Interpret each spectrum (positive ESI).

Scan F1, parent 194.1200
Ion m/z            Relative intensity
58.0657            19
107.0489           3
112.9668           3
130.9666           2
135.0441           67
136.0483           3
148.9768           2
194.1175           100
Ion C11H16NO2+, likely [M+H]+ of C11H15NO2; structure open. tR 523 s.
Possible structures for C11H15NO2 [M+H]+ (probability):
Butyl 4-aminobenzoate, CCCCOC(=O)c1ccc(N)cc1: 0.36
pentyl pyridine-4-carboxylate, CCCCCOC(=O)c1ccncc1: 0.04
something else: 0.60
Peaks:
58.0657: C3H8N+
107.0489: C7H7O+ (C4H9NO lost)
135.0441: C8H7O2+ (C3H9N lost)
194.1175: C11H16NO2+ (precursor)

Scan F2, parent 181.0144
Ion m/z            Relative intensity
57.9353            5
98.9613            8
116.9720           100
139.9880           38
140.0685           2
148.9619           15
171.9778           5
Reads as inorganic or metal-containing ion. tR 512 s.

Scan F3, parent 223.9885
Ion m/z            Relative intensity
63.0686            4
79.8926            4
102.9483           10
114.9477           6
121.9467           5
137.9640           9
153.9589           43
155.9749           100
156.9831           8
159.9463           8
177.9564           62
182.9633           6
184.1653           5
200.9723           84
Reads as inorganic or metal-containing ion. tR 525 s.

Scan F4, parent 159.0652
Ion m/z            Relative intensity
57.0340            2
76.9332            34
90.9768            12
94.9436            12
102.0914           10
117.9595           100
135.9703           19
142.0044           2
Reads as inorganic or metal-containing ion. tR 524 s.

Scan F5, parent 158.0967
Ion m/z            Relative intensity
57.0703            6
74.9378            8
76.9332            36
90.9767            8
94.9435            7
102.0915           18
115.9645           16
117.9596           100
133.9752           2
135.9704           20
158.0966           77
Reads as inorganic or metal-containing ion. tR 519 s.

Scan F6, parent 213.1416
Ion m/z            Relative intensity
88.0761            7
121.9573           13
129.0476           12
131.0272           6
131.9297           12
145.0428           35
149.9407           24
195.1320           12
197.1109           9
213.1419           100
Mass differences fit H2O to 195.1320. No formula scored well. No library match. tR 526 s.

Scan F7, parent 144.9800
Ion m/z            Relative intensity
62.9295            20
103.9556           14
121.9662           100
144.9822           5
Reads as inorganic or metal-containing ion. A better scan would help confirm this. tR 523 s.

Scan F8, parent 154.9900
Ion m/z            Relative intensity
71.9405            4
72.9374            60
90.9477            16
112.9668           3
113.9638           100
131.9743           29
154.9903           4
Reads as inorganic or metal-containing ion. tR 528 s.

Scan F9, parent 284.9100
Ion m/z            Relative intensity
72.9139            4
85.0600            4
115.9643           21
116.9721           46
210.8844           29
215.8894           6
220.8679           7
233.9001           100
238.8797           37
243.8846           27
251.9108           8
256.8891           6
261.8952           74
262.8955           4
Reads as inorganic or metal-containing ion. tR 510 s.

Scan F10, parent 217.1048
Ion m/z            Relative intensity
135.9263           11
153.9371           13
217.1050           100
Reads as inorganic or metal-containing ion. A better scan would help confirm this. tR 514 s.

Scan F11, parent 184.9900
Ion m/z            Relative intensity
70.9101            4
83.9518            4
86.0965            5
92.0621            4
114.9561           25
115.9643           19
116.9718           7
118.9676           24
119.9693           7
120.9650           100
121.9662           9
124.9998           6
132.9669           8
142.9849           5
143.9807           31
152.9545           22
Reads as inorganic or metal-containing ion. tR 524 s.

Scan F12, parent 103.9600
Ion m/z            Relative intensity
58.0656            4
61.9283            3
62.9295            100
Reads as inorganic or metal-containing ion. tR 505 s.

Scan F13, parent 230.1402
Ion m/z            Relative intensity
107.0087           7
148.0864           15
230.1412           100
Ion C12H16N5+, likely [M+H]+ of C12H15N5; structure open. A better scan would help confirm this. tR 524 s.
Possible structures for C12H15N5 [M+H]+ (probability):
Cc1cc(C)nc(Cc2nc(C)nc(C)n2)n1: 0.20
Cc1ncnc(C)c1-c1ncn2c1CC(N)C2: 0.04
CNc1cccc(Nc2nc(C)nc(C)n2)c1: 0.03
something else: 0.73
Peaks:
148.0864: C8H10N3+ (C4H6N2 lost)
230.1412: C12H16N5+ (precursor)

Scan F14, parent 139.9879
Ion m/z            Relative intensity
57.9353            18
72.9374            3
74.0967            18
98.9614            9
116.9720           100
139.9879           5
Reads as inorganic or metal-containing ion. A better scan would help confirm this. tR 527 s.

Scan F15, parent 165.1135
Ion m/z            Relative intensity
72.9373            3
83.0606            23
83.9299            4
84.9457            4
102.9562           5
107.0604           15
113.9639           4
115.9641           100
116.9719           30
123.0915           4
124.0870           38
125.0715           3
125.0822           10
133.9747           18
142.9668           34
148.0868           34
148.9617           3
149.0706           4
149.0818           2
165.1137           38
Best ion formula, uncertain: C8H13N4+. Some main peaks are unassigned, so the spectrum may be mixed. tR 527 s.

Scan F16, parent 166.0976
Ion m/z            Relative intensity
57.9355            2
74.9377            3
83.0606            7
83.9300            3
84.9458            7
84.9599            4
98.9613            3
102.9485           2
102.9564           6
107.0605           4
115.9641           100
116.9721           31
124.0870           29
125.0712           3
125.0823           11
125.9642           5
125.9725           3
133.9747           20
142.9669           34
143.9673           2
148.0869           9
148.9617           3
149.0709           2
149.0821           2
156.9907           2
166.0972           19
Best ion formula, uncertain: C8H12N3O+. A better scan would help confirm this. Some main peaks are unassigned, so the spectrum may be mixed. tR 517 s.

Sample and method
Acquired on: Q Exactive
Study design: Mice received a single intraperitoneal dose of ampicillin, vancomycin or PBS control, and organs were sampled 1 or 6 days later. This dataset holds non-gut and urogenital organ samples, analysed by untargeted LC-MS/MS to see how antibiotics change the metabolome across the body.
Run type: blank
Dataset: ABX 3D Mouse Plates 22-28
Repository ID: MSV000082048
